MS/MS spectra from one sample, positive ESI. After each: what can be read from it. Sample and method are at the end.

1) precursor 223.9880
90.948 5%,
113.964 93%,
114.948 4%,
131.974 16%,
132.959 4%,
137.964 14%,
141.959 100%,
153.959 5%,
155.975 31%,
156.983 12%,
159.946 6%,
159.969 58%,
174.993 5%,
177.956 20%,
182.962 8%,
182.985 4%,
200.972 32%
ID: Reads as inorganic or metal-containing ion. (p = 0.80). Retention time: 6.2 min.

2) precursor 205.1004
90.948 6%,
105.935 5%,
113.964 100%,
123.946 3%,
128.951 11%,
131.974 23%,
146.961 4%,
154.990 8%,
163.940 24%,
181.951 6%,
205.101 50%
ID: The ion is C16H13+. Possibly formed in the source. Some main peaks are unassigned, so the spectrum may be mixed. Retention time: 6.2 min.

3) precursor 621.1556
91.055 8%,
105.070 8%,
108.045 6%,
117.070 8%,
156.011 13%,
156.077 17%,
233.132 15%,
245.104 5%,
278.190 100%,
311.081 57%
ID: The ion is C24H29N8O8S2+. This scan alone may not settle the call. (p = 0.92). Retention time: 6.3 min.
Peak assignments: 156.077 C6H10N3O2+ | 156.011 C6H6NO2S+ | 117.070 C9H9+ | 108.045 C6H6NO+ | 105.070 C8H9+ | 91.055 C7H7+

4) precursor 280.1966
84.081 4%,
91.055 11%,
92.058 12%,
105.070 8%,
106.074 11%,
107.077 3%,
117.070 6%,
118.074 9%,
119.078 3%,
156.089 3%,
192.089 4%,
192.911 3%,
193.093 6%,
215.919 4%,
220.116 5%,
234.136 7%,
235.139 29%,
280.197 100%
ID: Mass differences fit C2H7N to 235.139. Formula: undetermined. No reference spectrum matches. Retention time: 6.4 min.

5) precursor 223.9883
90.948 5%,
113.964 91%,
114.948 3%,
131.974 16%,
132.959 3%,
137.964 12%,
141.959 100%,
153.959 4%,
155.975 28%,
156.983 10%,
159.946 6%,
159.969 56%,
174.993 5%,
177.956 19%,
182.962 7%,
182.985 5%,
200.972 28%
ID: Reads as inorganic or metal-containing ion. (p = 0.80). Retention time: 6.5 min.

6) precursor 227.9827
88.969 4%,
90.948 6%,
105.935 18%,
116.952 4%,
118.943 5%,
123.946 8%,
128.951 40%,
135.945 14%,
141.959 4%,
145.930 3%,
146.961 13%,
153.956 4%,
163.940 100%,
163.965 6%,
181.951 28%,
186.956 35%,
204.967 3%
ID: Reads as inorganic or metal-containing ion. (p = 0.80). Retention time: 6.5 min.

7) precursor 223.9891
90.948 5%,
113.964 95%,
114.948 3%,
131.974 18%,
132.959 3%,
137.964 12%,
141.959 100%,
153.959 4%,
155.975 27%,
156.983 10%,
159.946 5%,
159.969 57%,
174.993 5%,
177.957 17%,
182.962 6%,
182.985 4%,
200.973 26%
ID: Reads as inorganic or metal-containing ion. (p = 0.80). Retention time: 6.5 min.

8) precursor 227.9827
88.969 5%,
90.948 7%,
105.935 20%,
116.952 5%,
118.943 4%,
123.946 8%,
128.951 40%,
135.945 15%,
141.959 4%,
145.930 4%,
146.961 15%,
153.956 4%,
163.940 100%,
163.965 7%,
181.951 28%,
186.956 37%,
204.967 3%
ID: Reads as inorganic or metal-containing ion. (p = 0.80). Retention time: 6.6 min.

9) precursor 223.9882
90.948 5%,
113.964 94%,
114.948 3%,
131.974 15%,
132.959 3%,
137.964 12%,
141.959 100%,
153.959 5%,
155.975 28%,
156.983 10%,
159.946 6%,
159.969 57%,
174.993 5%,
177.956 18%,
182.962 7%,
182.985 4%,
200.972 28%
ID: Reads as inorganic or metal-containing ion. (p = 0.80). Retention time: 6.6 min.

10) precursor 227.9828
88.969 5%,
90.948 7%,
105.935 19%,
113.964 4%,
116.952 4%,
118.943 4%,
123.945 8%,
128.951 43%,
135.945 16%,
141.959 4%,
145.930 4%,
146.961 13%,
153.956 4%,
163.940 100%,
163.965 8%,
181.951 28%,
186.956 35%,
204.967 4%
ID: Reads as inorganic or metal-containing ion. (p = 0.80). Retention time: 6.6 min.

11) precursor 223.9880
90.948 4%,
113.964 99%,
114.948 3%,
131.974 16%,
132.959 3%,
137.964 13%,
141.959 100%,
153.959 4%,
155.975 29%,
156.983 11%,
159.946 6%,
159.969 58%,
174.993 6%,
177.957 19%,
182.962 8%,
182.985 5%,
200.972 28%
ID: Reads as inorganic or metal-containing ion. (p = 0.80). Retention time: 6.8 min.

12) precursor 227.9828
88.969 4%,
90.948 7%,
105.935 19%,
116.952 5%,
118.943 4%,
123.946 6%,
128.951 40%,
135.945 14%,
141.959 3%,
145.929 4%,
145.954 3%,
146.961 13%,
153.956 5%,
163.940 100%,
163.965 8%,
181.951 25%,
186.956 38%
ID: Reads as inorganic or metal-containing ion. (p = 0.80). Retention time: 6.8 min.

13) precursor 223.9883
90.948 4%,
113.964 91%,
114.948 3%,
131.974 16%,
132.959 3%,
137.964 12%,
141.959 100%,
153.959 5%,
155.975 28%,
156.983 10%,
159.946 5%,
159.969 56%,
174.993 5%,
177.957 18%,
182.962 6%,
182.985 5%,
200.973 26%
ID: Reads as inorganic or metal-containing ion. (p = 0.80). Retention time: 6.9 min.

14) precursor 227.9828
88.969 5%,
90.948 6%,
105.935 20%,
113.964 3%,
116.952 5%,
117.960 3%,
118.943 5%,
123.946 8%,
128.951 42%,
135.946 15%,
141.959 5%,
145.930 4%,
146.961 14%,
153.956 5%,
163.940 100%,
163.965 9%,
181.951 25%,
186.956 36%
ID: Reads as inorganic or metal-containing ion. (p = 0.80). Retention time: 6.9 min.

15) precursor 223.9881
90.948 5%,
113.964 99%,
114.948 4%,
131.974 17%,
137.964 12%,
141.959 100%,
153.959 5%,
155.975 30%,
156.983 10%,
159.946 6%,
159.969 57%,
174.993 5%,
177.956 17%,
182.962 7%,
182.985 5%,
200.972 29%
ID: Reads as inorganic or metal-containing ion. (p = 0.80). Retention time: 7.0 min.

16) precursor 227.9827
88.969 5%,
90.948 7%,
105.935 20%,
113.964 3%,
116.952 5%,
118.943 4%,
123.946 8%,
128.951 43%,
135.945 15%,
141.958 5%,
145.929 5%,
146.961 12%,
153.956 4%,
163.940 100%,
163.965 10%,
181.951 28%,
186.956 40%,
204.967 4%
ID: Reads as inorganic or metal-containing ion. (p = 0.80). Retention time: 7.0 min.

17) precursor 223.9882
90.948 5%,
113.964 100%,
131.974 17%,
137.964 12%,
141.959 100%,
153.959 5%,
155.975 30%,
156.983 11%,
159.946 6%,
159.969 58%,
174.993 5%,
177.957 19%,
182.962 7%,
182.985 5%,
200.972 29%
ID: Reads as inorganic or metal-containing ion. (p = 0.80). Retention time: 7.1 min.

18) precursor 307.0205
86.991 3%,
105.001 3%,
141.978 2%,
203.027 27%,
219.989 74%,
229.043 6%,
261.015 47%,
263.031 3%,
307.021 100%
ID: [M+H]+ of C13H10N2O3S2; best candidate, uncertain: O=C(O)C1CSC(c2csc(-c3ccccc3O)n2)=N1. (p = 0.55). Retention time: 7.1 min.
Structure candidates for C13H10N2O3S2 [M+H]+, most likely first: O=C(O)C1CSC(c2csc(-c3ccccc3O)n2)=N1: 0.55 | C=COc1ccc2nc(C3=NC(C(=O)O)CS3)sc2c1: 0.06 | O=C(O)C1CSC(C=Cc2nc3ccc(O)cc3s2)=N1: 0.03 | other: 0.36
Peak assignments: 307.021 precursor | 261.015 C12H9N2OS2+ loss of CH2O2 | 229.043 C12H9N2OS+ loss of CH2O2S | 219.989 C10H6NOS2+ loss of C3H5NO2 | 203.027 C10H7N2OS+ loss of C3H4O2S | 86.991 C3H3OS+

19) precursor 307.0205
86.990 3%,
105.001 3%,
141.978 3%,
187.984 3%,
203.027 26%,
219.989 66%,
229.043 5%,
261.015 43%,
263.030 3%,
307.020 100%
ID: [M+H]+ of C13H10N2O3S2; best candidate, uncertain: O=C(O)C1CSC(c2csc(-c3ccccc3O)n2)=N1. (p = 0.55). Retention time: 7.2 min.
Structure candidates for C13H10N2O3S2 [M+H]+, most likely first: O=C(O)C1CSC(c2csc(-c3ccccc3O)n2)=N1: 0.55 | C=COc1ccc2nc(C3=NC(C(=O)O)CS3)sc2c1: 0.06 | O=C(O)C1CSC(C=Cc2nc3ccc(O)cc3s2)=N1: 0.03 | other: 0.36
Peak assignments: 307.020 precursor | 263.030 C12H11N2OS2+ loss of CO2 | 261.015 C12H9N2OS2+ loss of CH2O2 | 229.043 C12H9N2OS+ loss of CH2O2S | 219.989 C10H6NOS2+ loss of C3H5NO2 | 203.027 C10H7N2OS+ loss of C3H4O2S | 187.984 C6H6NO2S2+ loss of C7H5NO | 141.978 C5H4NS2+ loss of C8H7NO3 | 86.990 C3H3OS+

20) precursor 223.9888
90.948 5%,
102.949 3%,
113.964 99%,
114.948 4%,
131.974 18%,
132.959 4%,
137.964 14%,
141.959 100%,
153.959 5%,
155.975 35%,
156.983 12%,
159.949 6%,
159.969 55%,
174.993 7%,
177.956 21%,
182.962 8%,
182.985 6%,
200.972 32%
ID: Reads as inorganic or metal-containing ion. (p = 0.80). Retention time: 7.3 min.

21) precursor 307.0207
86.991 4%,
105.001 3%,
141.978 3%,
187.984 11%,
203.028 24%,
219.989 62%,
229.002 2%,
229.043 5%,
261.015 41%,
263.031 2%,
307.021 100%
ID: [M+H]+ of C13H10N2O3S2; best candidate, uncertain: O=C(O)C1CSC(c2csc(-c3ccccc3O)n2)=N1. Class: Carboxylic acids and derivatives. (p = 0.53). Retention time: 7.3 min.
Structure candidates for C13H10N2O3S2 [M+H]+, most likely first: O=C(O)C1CSC(c2csc(-c3ccccc3O)n2)=N1: 0.53 | C=COc1ccc2nc(C3=NC(C(=O)O)CS3)sc2c1: 0.04 | other: 0.43
Peak assignments: 307.021 precursor | 261.015 C12H9N2OS2+ loss of CH2O2 | 229.043 C12H9N2OS+ loss of CH2O2S | 219.989 C10H6NOS2+ loss of C3H5NO2 | 203.028 C10H7N2OS+ loss of C3H4O2S | 187.984 C6H6NO2S2+ loss of C7H5NO | 141.978 C5H4NS2+ loss of C8H7NO3 | 105.001 C3H5O2S+ | 86.991 C3H3OS+

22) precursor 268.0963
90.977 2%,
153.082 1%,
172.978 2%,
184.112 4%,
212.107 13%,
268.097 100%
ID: Ion formula probably C16H14NO3+. (p = 0.54). Retention time: 7.5 min.
Structure candidates for C16H15NO4 [M+H-H2O]+, most likely first: Coumarin 343, O=C(O)c1cc2cc3c4c(c2oc1=O)CCCN4CCC3: 0.30 | other: 0.70
Peak assignments: 268.097 precursor | 212.107 C14H14NO+ loss of C2O2 | 184.112 C13H14N+ loss of C3O3

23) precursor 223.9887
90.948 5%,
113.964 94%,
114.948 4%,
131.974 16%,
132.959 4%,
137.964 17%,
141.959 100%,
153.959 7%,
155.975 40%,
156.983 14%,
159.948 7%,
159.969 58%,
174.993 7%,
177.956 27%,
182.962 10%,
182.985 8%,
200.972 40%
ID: Reads as inorganic or metal-containing ion. (p = 0.80). Retention time: 7.5 min.

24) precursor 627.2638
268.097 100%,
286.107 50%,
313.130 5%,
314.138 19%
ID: Ranked ion formulas (unconfirmed): C29H40N4NaO10+, score 0.08. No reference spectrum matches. Retention time: 7.6 min.

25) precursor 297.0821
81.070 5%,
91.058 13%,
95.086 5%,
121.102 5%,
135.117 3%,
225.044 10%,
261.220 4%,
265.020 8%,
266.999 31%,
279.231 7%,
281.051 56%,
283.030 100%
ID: Reads as iron adduct ion (FeC10H25O4S+). (p = 0.68). Retention time: 7.7 min.

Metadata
Instrument: Q Exactive
Run type: pooled QC
Study: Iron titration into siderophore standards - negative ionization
Keywords: siderophore, negative ionization mode, iron-binding, metal-binding
Accession: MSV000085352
